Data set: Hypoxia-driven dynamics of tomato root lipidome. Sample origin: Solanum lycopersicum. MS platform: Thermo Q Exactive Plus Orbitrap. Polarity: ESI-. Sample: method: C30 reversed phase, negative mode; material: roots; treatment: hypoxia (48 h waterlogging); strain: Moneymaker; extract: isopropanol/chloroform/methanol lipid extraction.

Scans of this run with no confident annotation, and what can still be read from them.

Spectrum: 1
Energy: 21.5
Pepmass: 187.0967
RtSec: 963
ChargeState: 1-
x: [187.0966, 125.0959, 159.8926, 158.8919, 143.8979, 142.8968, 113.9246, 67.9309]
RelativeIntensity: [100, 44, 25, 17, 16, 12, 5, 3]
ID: Likely inorganic or metal-containing ion. A better scan would help confirm this.

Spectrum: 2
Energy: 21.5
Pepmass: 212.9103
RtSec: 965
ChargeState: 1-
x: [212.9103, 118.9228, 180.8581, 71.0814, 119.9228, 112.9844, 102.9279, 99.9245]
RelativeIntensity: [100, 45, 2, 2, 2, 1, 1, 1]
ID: Likely inorganic or metal-containing ion.

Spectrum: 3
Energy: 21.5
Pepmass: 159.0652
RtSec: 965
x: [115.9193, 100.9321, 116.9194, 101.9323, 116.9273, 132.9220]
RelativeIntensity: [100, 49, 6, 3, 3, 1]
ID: Likely inorganic or metal-containing ion. The spectrum may be mixed.

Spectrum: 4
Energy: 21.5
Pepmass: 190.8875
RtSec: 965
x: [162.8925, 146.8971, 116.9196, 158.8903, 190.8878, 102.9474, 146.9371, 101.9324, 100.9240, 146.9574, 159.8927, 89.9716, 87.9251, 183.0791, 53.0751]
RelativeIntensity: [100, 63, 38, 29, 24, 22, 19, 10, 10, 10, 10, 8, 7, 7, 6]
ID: Likely inorganic or metal-containing ion. The spectrum may be mixed.

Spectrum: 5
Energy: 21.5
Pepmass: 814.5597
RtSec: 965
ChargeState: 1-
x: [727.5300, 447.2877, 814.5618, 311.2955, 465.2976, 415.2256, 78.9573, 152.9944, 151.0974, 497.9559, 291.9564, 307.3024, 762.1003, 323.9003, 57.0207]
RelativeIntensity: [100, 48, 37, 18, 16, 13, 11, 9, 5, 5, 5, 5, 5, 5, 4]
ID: The ion is C44H81NO10P-.

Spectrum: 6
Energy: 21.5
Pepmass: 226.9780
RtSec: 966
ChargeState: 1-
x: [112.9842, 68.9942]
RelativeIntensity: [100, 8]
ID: Likely inorganic or metal-containing ion. A better scan would help confirm this.

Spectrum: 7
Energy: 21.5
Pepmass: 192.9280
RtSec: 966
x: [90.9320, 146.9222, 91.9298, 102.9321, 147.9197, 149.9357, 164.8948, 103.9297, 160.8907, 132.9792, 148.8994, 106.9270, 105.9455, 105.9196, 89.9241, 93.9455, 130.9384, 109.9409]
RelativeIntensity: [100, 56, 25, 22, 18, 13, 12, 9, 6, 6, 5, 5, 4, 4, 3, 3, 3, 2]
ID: Likely inorganic or metal-containing ion.

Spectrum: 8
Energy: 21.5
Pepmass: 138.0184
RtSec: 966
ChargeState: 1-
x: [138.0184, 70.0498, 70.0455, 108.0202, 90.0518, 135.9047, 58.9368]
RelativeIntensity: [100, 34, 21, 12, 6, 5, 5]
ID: Likely inorganic or metal-containing ion. A better scan would help confirm this.
